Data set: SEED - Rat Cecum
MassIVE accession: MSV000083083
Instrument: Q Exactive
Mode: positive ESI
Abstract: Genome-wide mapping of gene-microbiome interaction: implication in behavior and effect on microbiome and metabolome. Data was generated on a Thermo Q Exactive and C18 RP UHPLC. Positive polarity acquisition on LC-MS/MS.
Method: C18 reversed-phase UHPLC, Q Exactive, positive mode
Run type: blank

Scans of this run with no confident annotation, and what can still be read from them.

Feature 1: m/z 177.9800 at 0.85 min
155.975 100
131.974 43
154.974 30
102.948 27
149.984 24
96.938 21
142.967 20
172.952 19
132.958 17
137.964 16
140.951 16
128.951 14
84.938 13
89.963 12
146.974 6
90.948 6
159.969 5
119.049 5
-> Reads as inorganic or metal-containing ion. Confidence 0.80.

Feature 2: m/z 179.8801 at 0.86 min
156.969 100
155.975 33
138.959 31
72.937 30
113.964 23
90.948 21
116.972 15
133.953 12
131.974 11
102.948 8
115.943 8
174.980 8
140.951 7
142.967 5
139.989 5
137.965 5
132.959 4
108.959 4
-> Reads as inorganic or metal-containing ion. Confidence 0.80.

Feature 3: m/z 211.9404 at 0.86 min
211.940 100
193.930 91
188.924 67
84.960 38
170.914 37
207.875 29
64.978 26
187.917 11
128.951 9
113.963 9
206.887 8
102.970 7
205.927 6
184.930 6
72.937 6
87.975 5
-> Reads as inorganic or metal-containing ion. Confidence 0.80.

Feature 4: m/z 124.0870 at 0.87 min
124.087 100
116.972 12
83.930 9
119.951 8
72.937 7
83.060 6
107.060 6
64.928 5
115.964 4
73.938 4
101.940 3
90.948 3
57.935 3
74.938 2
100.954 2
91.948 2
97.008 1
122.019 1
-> Composition C6H10N3+; not identified further.

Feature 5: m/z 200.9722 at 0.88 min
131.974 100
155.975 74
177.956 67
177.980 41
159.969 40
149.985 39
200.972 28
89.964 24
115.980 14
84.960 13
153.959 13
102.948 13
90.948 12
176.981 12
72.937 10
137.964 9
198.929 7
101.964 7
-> Reads as inorganic or metal-containing ion. Confidence 0.80.

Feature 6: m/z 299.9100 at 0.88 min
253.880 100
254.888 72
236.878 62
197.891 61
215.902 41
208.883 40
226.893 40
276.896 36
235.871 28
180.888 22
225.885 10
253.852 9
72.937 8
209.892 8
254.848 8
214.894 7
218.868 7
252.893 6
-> Reads as inorganic or metal-containing ion. Confidence 0.80.

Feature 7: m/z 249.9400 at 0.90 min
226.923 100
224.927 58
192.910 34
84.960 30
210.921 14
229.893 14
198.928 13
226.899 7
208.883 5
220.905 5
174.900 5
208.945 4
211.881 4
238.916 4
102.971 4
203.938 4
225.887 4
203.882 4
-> Reads as inorganic or metal-containing ion. Confidence 0.80.

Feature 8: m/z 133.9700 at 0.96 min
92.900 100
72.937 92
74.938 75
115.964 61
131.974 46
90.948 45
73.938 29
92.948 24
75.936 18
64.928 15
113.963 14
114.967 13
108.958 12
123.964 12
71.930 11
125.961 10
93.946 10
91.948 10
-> Reads as inorganic or metal-containing ion. Confidence 0.80.

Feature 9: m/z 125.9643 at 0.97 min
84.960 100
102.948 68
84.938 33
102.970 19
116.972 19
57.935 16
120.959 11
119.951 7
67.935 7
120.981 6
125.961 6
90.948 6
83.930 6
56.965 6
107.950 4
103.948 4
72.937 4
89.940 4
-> Reads as inorganic or metal-containing ion. Confidence 0.80.

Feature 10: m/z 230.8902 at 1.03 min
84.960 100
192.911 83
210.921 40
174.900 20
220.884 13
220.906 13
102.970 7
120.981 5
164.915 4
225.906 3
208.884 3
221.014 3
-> Reads as inorganic or metal-containing ion. Confidence 0.80.

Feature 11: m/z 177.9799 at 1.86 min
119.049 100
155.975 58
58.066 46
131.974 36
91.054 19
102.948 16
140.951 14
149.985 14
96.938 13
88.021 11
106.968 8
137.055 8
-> Neutral losses: CO to 149.985, CH2O2 to 131.974, C2H5NO2 to 102.948.

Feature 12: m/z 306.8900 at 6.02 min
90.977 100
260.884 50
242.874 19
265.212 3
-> Reads as inorganic or metal-containing ion. Confidence 0.80.

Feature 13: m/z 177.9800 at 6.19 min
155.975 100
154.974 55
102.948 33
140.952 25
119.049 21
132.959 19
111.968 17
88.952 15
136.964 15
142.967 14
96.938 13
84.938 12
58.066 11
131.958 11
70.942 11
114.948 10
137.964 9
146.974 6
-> Reads as inorganic or metal-containing ion. Confidence 0.80.

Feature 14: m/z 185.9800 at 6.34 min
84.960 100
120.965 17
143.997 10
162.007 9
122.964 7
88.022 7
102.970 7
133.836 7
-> Reads as inorganic or metal-containing ion. Confidence 0.80.

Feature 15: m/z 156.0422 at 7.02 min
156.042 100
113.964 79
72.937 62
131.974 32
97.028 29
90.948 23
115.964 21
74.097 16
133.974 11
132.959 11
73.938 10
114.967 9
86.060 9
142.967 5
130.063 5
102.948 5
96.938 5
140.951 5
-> Unknown.

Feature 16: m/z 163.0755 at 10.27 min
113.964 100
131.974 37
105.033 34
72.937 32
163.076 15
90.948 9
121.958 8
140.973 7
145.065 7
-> Composition C10H11O2+; not identified further. Much of the strong signal is not assigned to this ion.

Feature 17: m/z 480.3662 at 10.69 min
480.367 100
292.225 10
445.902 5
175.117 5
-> Tentative composition C26H51NNaO5+.
